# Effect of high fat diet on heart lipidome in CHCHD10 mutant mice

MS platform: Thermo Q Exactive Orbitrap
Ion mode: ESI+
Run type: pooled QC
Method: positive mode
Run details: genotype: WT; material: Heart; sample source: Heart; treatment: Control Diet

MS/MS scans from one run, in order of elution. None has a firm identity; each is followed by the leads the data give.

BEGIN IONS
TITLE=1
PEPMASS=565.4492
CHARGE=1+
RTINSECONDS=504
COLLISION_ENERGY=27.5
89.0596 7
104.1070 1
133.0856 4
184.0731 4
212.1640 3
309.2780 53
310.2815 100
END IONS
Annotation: Ion formula C30H62NO8+; adduct and structure open. The selected precursor is its M+1 isotope peak.

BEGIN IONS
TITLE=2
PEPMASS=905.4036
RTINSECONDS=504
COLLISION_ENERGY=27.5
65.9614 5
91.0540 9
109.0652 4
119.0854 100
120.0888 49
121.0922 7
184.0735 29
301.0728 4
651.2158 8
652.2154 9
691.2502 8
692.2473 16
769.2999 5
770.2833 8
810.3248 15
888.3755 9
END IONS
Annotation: Low-mass fragments fit 119.0854 C9H11+, 91.0540 C7H7+. No formula scored well. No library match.

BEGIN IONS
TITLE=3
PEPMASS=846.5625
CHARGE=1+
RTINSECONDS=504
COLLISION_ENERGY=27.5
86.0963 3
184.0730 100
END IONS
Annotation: Likely the lipid PC 40:8;O (C48H80NO9P, [M+H]+). Confidence 0.72.

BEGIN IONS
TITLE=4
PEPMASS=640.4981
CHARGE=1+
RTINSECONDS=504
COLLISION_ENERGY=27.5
89.0595 12 C4H9O2+
133.0856 8 C6H13O3+
177.1121 1
297.2433 2
297.2782 100 C19H37O2+
298.2817 1
END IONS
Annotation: Likely formula C33H66O10 ([M+NH4]+, ion C33H70NO10+). Class: Fatty Acyls. Confidence 0.89.
Ranked candidates for C33H66O10 [M+NH4]+: CCCCCCCCCCCCCCCCC(=O)OCCOCCOCCOCCOCCOCCOCCOCCO (in silico) 0.20 | not listed 0.80

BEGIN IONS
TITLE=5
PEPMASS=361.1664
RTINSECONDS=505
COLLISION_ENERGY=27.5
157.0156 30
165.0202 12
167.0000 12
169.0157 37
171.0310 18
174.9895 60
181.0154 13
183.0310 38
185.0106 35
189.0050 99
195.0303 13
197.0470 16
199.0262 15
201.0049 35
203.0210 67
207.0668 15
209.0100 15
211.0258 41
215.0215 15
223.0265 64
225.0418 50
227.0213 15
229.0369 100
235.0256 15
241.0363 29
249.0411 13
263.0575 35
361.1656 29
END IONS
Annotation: Likely metal adduct ion. Confidence 0.87.

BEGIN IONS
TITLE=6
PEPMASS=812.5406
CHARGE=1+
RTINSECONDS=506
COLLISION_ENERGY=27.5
69.9509 1
81.0704 1
86.0961 10 C5H12N+
120.1278 1
146.9812 2
184.0731 100
232.2066 2
270.3105 2
349.2105 8
595.5493 2
629.4730 20 C32H70O9P+
632.7053 2
697.4722 2
753.4650 3
END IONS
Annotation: [M+H]+ of C44H78NO10P; a weak lead is CCCCCC=CCC1OC1CCCCCCCC(=O)OC(COC(=O)CCCCCCCCc1oc(CCC)c(C)c1C)COP(=O)([O-])OCC[N+](C)(C)C or something close to it. Confidence 0.50.

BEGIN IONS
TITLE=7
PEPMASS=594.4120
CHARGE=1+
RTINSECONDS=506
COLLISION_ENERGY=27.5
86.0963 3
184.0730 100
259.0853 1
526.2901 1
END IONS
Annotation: Likely the lipid PC 22:0 (C30H60NO8P, [M+H]+). Confidence 0.81.

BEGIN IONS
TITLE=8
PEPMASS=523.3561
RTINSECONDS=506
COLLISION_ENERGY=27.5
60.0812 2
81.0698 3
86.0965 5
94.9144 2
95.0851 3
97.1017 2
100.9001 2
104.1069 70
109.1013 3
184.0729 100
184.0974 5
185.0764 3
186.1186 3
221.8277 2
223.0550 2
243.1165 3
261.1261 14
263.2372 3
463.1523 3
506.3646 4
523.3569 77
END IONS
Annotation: Low-mass fragments fit 104.1069 C5H14NO+, 86.0965 C5H12N+. No formula scored well. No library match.

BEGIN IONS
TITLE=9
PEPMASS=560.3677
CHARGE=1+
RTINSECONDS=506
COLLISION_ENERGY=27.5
86.0964 15 C5H12N+
102.1277 7 C6H16N+
104.1069 100 C5H14NO+
111.9524 2
146.9816 16 C2H5NaO4P+
163.1237 2
184.0731 2
265.8374 1
355.3196 9 C22H43O3+
501.2944 89 C24H47NaO7P+ (C3H9N lost)
560.3661 7 C27H56NNaO7P+ precursor
END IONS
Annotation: Likely the lipid LPC 19:0 (C27H56NO7P, [M+Na]+). Confidence 0.89.

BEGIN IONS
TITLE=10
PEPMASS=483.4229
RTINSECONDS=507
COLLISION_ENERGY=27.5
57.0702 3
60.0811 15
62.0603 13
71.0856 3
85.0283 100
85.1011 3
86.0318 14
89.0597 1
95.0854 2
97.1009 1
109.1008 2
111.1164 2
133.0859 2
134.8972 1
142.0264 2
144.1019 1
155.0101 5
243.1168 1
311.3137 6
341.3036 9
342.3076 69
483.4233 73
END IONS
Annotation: Ion formula C29H56NO4+; adduct and structure open. The selected precursor is its M+1 isotope peak. Confidence 0.96. The spectrum may be mixed.

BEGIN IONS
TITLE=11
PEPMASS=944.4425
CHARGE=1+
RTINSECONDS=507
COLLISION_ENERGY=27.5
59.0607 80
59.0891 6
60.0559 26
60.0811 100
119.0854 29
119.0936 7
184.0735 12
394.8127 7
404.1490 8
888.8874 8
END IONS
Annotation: Low-mass fragments fit 119.0854 C9H11+, 60.0811 C3H10N+, 59.0607 C2H7N2+. No formula scored well. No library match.

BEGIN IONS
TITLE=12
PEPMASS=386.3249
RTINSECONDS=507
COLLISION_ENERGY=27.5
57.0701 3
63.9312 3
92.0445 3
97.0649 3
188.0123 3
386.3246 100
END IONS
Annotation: Tentative composition C22H44NO4+.

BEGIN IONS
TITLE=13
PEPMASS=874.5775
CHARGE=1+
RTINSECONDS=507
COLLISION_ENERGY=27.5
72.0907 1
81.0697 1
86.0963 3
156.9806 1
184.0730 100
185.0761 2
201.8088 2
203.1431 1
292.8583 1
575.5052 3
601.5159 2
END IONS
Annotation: Likely formula C46H84NO12P ([M+H]+, ion C46H85NO12P+). Confidence 0.71.

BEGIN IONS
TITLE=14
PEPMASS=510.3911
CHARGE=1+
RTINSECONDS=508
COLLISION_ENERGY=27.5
60.0810 2
62.9820 2
86.0963 6 C5H12N+
104.1068 100 C5H14NO+
124.9374 2
124.9996 4
167.9794 17
184.0729 12
449.2394 36
467.2518 2
510.3918 15 C26H57NO6P+ precursor
END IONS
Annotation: Likely formula C26H56NO6P ([M+H]+, ion C26H57NO6P+). Confidence 0.88.

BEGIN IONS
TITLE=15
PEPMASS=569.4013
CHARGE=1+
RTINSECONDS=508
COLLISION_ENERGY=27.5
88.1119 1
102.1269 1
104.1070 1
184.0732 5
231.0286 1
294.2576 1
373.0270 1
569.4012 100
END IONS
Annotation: Low-mass fragments fit 104.1070 C5H14NO+, 88.1119 C5H14N+. No formula scored well. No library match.

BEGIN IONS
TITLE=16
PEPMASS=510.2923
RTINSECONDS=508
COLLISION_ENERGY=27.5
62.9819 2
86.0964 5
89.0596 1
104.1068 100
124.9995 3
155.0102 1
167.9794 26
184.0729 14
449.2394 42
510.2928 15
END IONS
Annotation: Low-mass fragments fit 104.1068 C5H14NO+, 86.0964 C5H12N+. Candidate ion formulas, none certain: C27H41N3NaO5+ 0.46. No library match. The spectrum may be mixed.

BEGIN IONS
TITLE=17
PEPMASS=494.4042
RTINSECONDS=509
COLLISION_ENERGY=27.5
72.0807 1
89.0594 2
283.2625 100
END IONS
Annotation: Ion formula C26H56NO7+; adduct and structure open. A better scan would help confirm this. Some main peaks are unassigned, so the spectrum may be mixed.

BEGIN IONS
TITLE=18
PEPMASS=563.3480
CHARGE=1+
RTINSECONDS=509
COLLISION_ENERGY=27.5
89.0594 2
104.1067 1
109.1206 1
133.0860 1
184.0736 1
197.0802 2 C10H13O4+
228.0744 1
262.8430 1
309.2781 36 C20H37O2+
433.2866 4
461.2837 1
522.2435 1
527.9138 1
545.3366 4 C29H50N2NaO4S+ (H2O lost)
563.3471 100 C29H52N2NaO5S+ precursor
END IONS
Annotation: Likely formula C29H52N2O5S ([M+Na]+, ion C29H52N2NaO5S+). This ion alone may not settle the call. Confidence 0.86.

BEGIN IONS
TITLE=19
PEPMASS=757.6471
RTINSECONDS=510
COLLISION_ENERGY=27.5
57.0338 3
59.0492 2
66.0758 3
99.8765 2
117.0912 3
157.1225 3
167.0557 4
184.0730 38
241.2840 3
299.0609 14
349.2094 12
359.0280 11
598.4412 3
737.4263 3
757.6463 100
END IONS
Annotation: Low-mass fragments fit 157.1225 C9H17O2+, 117.0912 C6H13O2+, 59.0492 C3H7O+, 57.0338 C3H5O+. No formula scored well. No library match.
